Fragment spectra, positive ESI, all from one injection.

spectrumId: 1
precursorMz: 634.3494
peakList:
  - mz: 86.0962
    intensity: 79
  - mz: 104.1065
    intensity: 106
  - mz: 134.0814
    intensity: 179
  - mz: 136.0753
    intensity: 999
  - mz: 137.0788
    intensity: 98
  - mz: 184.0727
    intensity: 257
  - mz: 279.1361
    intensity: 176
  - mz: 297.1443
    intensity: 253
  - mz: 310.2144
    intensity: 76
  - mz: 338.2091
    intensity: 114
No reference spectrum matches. No formula scored well. Low-mass fragments fit 134.0814 C5H12NO3+, 104.1065 C5H14NO+, 86.0962 C5H12N+. RT = 15.4 min

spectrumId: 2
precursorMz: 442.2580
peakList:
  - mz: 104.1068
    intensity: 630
    annotation: "C5H14NO+"
  - mz: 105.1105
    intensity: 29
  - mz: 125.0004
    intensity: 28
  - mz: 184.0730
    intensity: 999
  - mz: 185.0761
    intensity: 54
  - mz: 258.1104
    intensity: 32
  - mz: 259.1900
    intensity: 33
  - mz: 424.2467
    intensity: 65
    annotation: "C19H39NO7P+"
  - mz: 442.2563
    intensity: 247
    annotation: "C19H41NO8P+ (precursor)"
A weak lead: LPC 11:0;O, C19H40NO8P, [M+H]+. (p = 0.62). RT = 15.4 min

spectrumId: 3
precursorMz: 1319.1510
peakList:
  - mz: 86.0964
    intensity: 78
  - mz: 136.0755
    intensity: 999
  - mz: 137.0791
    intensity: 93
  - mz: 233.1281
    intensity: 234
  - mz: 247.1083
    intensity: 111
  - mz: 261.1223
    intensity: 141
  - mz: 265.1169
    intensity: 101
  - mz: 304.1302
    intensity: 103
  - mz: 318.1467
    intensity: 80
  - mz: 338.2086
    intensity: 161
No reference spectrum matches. No formula scored well. Low-mass fragments fit 86.0964 C5H12N+. RT = 15.7 min

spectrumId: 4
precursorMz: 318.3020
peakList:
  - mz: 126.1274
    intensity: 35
    annotation: "C8H16N+"
  - mz: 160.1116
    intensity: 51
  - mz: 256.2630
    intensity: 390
    annotation: "C16H34NO+"
  - mz: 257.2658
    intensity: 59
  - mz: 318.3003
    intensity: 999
    annotation: "C18H40NO3+ (precursor)"
C18H40NO3+; most likely C18H39NO3 as [M+H]+. No structure assigned. (p = 0.74). RT = 16.7 min

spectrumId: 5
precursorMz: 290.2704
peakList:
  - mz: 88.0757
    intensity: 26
    annotation: "C4H10NO+"
  - mz: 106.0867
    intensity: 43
    annotation: "C4H12NO2+"
  - mz: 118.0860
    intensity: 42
    annotation: "C5H12NO2+"
  - mz: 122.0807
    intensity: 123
    annotation: "C4H12NO3+"
  - mz: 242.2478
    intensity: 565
    annotation: "C15H32NO+"
  - mz: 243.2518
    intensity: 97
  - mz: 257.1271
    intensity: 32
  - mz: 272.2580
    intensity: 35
    annotation: "C16H34NO2+"
  - mz: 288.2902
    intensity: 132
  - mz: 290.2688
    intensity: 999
    annotation: "C16H36NO3+ (precursor)"
C16H36NO3+; most likely C16H35NO3 as [M+H]+. No structure assigned. (p = 0.79). RT = 17.1 min.
Candidates for C16H35NO3 [M+H]+, with the chance of each: 46% N,N-bis(2-hydroxyethyl)dodecan-1-amine oxide, CCCCCCCCCCCC[N+]([O-])(CCO)CCO; 54% other

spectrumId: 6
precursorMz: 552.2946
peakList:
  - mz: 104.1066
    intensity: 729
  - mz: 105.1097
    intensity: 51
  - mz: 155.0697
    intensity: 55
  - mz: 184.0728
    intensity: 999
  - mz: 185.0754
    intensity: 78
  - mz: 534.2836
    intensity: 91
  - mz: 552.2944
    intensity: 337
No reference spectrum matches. Formula candidates: C27H42N3O9+ 0.21. Low-mass fragments fit 104.1066 C5H14NO+. Commonly read as 104.1066 (choline), though other structures fit. RT = 17.6 min

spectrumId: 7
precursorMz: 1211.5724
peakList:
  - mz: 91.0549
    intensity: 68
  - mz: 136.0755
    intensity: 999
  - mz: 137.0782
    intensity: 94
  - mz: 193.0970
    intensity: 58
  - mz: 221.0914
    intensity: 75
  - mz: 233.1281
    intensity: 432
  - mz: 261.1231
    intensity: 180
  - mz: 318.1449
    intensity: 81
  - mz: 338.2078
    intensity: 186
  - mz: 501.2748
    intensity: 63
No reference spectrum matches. No formula scored well. Low-mass fragments fit 91.0549 C7H7+. RT = 18.1 min

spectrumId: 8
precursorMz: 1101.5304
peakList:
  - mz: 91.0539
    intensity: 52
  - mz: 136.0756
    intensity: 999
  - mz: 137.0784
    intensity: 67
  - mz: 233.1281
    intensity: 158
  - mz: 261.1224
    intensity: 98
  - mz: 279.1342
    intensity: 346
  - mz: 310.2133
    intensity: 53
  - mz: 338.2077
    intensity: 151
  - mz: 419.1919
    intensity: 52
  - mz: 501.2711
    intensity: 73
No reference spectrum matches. No formula scored well. Low-mass fragments fit 91.0539 C7H7+. RT = 18.2 min

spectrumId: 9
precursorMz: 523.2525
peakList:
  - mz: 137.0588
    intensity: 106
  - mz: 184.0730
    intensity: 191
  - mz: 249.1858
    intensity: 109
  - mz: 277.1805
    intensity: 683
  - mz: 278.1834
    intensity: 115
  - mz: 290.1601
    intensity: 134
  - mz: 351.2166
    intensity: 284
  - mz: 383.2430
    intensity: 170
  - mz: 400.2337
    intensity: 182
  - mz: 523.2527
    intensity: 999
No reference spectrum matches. Formula candidates: C22H39N2O12+ 0.11. RT = 18.7 min

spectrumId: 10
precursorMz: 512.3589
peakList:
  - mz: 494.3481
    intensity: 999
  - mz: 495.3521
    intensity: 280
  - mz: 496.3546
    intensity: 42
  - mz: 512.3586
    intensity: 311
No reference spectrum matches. Formula candidates: C28H50NO7+ 0.81; C26H51NNaO7+ 0.14. If right, neutral C28H49NO7, [M+H]+. Mass differences fit H2O to 494.3481. RT = 19.0 min

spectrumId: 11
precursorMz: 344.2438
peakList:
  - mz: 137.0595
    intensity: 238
    annotation: "C8H9O2+"
  - mz: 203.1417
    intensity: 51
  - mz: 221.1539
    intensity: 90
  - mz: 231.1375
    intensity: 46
    annotation: "C15H19O2+"
  - mz: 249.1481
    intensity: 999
    annotation: "C15H21O3+"
  - mz: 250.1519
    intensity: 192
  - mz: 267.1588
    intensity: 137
    annotation: "C15H23O4+"
  - mz: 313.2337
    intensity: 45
C18H34NO5+; most likely C18H30O5 as [M+NH4]+. No structure assigned. (p = 0.80). RT = 19.4 min

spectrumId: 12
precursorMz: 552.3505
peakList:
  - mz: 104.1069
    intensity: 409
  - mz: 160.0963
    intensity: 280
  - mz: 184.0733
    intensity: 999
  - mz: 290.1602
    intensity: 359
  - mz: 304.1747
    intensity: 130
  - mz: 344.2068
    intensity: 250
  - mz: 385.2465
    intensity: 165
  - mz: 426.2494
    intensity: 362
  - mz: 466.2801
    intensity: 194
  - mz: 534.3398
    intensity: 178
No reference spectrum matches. Formula candidates: C28H51NNaO8+ 0.15. Mass differences fit H2O to 534.3398. Low-mass fragments fit 104.1069 C5H14NO+. Commonly read as 104.1069 (choline), though other structures fit. RT = 19.6 min

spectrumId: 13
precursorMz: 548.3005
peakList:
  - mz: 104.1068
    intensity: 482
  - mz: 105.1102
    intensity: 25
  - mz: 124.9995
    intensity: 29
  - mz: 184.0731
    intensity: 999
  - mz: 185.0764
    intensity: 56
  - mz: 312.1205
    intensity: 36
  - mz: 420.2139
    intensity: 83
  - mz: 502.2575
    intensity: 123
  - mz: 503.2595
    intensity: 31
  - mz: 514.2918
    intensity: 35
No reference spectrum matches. No formula scored well. Mass differences fit C2H6O to 502.2575. Low-mass fragments fit 104.1068 C5H14NO+. Commonly read as 104.1068 (choline), though other structures fit. RT = 20.1 min

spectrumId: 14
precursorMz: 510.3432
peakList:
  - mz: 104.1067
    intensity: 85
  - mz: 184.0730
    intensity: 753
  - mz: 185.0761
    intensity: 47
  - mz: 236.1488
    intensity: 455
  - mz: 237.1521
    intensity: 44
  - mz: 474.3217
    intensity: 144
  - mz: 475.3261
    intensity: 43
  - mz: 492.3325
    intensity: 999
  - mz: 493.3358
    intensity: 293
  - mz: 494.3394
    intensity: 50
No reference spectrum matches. No formula scored well. Mass differences fit H2O to 492.3325, 2 H2O to 474.3217. Low-mass fragments fit 104.1067 C5H14NO+. RT = 20.2 min

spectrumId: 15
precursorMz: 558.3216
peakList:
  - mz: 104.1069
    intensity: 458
    annotation: "C5H14NO+"
  - mz: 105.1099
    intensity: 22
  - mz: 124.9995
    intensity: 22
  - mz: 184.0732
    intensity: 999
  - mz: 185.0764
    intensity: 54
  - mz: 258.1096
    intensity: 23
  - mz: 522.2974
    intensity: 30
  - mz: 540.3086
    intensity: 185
    annotation: "C28H47NO7P+"
  - mz: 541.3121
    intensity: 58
A weak lead: LPC 20:5;O, C28H48NO8P, [M+H]+. (p = 0.65). RT = 21.0 min

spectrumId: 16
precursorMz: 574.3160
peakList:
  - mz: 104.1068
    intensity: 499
    annotation: "C5H14NO+"
  - mz: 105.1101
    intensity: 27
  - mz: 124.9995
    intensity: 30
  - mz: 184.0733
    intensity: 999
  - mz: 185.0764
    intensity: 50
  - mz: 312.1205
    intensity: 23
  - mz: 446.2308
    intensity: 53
    annotation: "C21H37NO7P+"
  - mz: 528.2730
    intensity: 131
    annotation: "C26H43NO8P+"
  - mz: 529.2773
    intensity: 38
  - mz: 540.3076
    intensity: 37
C28H49NO9P+; most likely C28H48NO9P as [M+H]+. No structure assigned. (p = 0.88). RT = 21.0 min

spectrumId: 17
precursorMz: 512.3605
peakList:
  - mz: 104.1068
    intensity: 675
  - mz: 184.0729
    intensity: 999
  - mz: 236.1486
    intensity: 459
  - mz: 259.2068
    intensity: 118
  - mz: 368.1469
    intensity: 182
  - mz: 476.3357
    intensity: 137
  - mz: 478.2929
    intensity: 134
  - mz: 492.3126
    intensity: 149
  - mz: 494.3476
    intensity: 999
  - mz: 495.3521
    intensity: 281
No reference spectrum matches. No formula scored well. Mass differences fit H2O to 494.3476, 2 H2O to 476.3357. Low-mass fragments fit 104.1068 C5H14NO+. Commonly read as 104.1068 (choline), though other structures fit. RT = 21.1 min

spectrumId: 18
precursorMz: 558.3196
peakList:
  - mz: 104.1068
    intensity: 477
    annotation: "C5H14NO+"
  - mz: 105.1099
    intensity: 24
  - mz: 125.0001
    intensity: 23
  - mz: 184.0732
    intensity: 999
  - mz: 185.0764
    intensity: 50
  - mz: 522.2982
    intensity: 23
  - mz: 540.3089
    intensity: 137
    annotation: "C28H47NO7P+"
  - mz: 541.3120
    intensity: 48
A weak lead: LPC 20:5;O, C28H48NO8P, [M+H]+. (p = 0.66). RT = 21.4 min

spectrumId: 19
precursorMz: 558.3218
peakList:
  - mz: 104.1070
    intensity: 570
    annotation: "C5H14NO+"
  - mz: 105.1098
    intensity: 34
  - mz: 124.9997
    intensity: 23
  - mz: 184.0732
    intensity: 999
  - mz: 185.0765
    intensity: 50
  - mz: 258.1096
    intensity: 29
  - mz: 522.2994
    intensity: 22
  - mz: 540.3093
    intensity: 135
    annotation: "C28H47NO7P+"
  - mz: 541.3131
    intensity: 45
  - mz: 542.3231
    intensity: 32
A weak lead: LPC 20:5;O, C28H48NO8P, [M+H]+. (p = 0.66). RT = 21.8 min

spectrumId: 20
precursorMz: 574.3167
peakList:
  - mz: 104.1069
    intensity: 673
    annotation: "C5H14NO+"
  - mz: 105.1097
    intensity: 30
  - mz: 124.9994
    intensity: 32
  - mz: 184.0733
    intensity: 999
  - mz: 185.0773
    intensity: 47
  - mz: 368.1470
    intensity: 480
    annotation: "C14H27NO8P+"
  - mz: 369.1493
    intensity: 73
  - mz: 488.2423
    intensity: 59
    annotation: "C23H39NO8P+"
  - mz: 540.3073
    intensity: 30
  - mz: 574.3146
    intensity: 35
    annotation: "C28H49NO9P+ (precursor)"
C28H49NO9P+; most likely C28H48NO9P as [M+H]+. No structure assigned. (p = 0.87). RT = 21.8 min

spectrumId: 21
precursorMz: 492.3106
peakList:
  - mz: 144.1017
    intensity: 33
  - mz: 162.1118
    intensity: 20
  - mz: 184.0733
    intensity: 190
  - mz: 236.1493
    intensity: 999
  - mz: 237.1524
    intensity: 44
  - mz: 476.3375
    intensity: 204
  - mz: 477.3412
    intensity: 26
Tentative composition C24H47NO7P+. RT = 22.9 min

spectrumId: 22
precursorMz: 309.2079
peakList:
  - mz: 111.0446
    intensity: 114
    annotation: "C6H7O2+"
  - mz: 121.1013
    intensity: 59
    annotation: "C9H13+"
  - mz: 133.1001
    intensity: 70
    annotation: "C10H13+"
  - mz: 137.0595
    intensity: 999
    annotation: "C8H9O2+"
  - mz: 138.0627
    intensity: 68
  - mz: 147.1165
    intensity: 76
    annotation: "C11H15+"
  - mz: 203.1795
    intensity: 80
    annotation: "C15H23+"
  - mz: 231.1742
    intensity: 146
    annotation: "C16H23O+"
  - mz: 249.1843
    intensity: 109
    annotation: "C16H25O2+"
  - mz: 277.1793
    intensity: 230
    annotation: "C17H25O3+"
C18H29O4+; most likely C18H28O4 as [M+H]+. No structure assigned. (p = 0.78). RT = 23.0 min

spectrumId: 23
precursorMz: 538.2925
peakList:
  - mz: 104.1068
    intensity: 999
    annotation: "C5H14NO+"
  - mz: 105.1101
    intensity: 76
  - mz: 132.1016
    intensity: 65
    annotation: "C6H14NO2+"
  - mz: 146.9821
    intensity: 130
    annotation: "C2H5NaO4P+"
  - mz: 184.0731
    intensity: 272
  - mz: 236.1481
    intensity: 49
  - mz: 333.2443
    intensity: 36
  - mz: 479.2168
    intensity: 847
    annotation: "C23H37NaO7P+"
  - mz: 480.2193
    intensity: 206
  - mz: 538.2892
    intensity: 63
    annotation: "C26H46NNaO7P+ (precursor)"
Probably LPC 18:4, C26H46NO7P, as [M+Na]+. (p = 0.79). RT = 23.1 min

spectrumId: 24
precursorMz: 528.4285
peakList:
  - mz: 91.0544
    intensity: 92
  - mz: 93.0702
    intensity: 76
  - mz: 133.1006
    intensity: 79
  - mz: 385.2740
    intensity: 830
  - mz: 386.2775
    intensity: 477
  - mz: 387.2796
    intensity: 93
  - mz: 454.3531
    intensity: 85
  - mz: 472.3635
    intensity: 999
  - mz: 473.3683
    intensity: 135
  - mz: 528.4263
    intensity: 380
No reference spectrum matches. No formula scored well. Mass differences fit C4H8 to 472.3635. Low-mass fragments fit 93.0702 C7H9+, 91.0544 C7H7+. RT = 24.1 min

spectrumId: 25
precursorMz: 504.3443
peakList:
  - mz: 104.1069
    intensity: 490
    annotation: "C5H14NO+"
  - mz: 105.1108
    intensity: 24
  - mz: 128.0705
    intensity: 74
    annotation: "C6H10NO2+"
  - mz: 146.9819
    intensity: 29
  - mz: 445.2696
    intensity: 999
    annotation: "C21H43NaO6P+"
  - mz: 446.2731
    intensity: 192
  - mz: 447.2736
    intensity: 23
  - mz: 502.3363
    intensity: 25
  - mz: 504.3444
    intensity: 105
    annotation: "C24H52NNaO6P+ (precursor)"
A weak lead: LPC O-16:0, C24H52NO6P, [M+Na]+. (p = 0.63). RT = 25.3 min

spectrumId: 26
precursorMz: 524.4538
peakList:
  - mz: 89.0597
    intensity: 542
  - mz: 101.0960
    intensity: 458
    annotation: "C6H13O+"
  - mz: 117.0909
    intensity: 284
    annotation: "C6H13O2+"
  - mz: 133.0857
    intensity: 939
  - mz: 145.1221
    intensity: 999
    annotation: "C8H17O2+"
  - mz: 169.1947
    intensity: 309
    annotation: "C12H25+"
  - mz: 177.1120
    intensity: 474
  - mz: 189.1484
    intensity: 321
    annotation: "C10H21O3+"
  - mz: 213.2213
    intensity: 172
    annotation: "C14H29O+"
  - mz: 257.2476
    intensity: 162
    annotation: "C16H33O2+"
[M+NH4]+ of C28H58O7; a weak lead is CCCCCCCCCCCCOCCOCCOCCOCCOCCOCCOCCCC or something close to it. Likely class: Organooxygen compounds. (p = 0.62). RT = 26.2 min.
Candidates for C28H58O7 [M+NH4]+, with the chance of each: 62% CCCCCCCCCCCCOCCOCCOCCOCCOCCOCCOCCCC; 38% other

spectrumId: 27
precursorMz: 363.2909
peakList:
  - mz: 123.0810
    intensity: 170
    annotation: "C8H11O+"
  - mz: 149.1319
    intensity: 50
    annotation: "C11H17+"
  - mz: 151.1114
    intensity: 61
    annotation: "C10H15O+"
  - mz: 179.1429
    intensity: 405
    annotation: "C12H19O+"
  - mz: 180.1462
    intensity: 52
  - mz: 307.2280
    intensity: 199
    annotation: "C19H31O3+"
  - mz: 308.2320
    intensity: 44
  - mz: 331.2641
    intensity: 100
    annotation: "C22H35O2+"
  - mz: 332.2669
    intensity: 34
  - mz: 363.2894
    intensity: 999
    annotation: "C23H39O3+ (precursor)"
[M+H]+ of C23H38O3; a weak lead is methyl 11-(3,4-dimethyl-5-pentylfuran-2-yl)undec-10-enoate, CCCCCc1oc(C=CCCCCCCCCC(=O)OC)c(C)c1C or something close to it. (p = 0.51). RT = 26.5 min.
Candidates for C23H38O3 [M+H]+, with the chance of each: 51% methyl 11-(3,4-dimethyl-5-pentylfuran-2-yl)undec-10-enoate, CCCCCc1oc(C=CCCCCCCCCC(=O)OC)c(C)c1C; 49% other

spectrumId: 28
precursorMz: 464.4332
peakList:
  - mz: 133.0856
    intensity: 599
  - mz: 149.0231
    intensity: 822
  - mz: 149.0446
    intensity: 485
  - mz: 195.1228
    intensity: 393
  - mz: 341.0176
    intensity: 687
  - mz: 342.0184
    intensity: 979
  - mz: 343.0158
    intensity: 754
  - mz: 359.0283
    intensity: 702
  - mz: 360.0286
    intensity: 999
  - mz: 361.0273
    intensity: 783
Tentative composition C26H58NO5+. Some main peaks are unassigned, so the spectrum may be mixed. RT = 27.2 min

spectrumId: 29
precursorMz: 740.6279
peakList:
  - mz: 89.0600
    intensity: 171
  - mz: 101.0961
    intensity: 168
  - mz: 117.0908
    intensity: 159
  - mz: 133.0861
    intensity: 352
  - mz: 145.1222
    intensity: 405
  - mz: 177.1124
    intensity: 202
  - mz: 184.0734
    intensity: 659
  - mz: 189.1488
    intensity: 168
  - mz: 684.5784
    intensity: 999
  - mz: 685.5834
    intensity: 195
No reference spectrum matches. No formula scored well. Low-mass fragments fit 89.0600 C4H9O2+. Commonly read as 89.0600 (polyethylene glycol unit), though other structures fit. RT = 28.1 min

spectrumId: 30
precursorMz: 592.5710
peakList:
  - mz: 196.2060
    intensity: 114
    annotation: "C13H26N+"
  - mz: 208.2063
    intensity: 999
    annotation: "C14H26N+"
  - mz: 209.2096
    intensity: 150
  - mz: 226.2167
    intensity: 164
    annotation: "C14H28NO+"
  - mz: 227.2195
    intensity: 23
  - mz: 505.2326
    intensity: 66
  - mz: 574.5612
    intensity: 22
A weak lead: Cer 38:2;O2, C38H73NO3, [M+H]+. (p = 0.65). RT = 29.5 min

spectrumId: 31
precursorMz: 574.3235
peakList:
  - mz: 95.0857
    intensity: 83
    annotation: "C7H11+"
  - mz: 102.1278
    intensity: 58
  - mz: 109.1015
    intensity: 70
    annotation: "C8H13+"
  - mz: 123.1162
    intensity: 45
    annotation: "C9H15+"
  - mz: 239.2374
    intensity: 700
    annotation: "C16H31O+"
  - mz: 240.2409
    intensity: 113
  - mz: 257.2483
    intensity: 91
    annotation: "C16H33O2+"
  - mz: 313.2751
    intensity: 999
    annotation: "C19H37O3+"
  - mz: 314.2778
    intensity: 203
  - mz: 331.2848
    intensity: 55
    annotation: "C19H39O4+"
A weak lead: SQMG 16:0, C25H48O11S, [M+NH4]+. (p = 0.53). RT = 31.5 min

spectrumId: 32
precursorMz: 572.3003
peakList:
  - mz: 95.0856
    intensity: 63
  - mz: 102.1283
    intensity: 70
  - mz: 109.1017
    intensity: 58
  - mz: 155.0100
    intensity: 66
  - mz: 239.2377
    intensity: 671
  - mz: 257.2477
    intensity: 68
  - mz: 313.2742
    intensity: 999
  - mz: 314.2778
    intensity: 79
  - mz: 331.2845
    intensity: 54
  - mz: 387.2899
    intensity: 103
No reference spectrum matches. No formula scored well. Low-mass fragments fit 109.1017 C8H13+, 102.1283 C6H16N+, 95.0856 C7H11+. RT = 32.4 min

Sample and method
Source given for the study: freshwater phytoplankton environmental sample
Mass spectrometer: impact
Study design: Phytoplankton and cyanopeptide profiles were studied in three hypertrophic fishponds sampled monthly from April to September. Plankton-net biomass extracts were analysed by LC-MS/MS and GNPS molecular networking.
This injection: extract: 75% methanol in water; material: plankton net biomass from pond surface water; setting: eutrophic fishpond; method: C18 reversed-phase, ESI positive, Bruker Impact HD QTOF
Data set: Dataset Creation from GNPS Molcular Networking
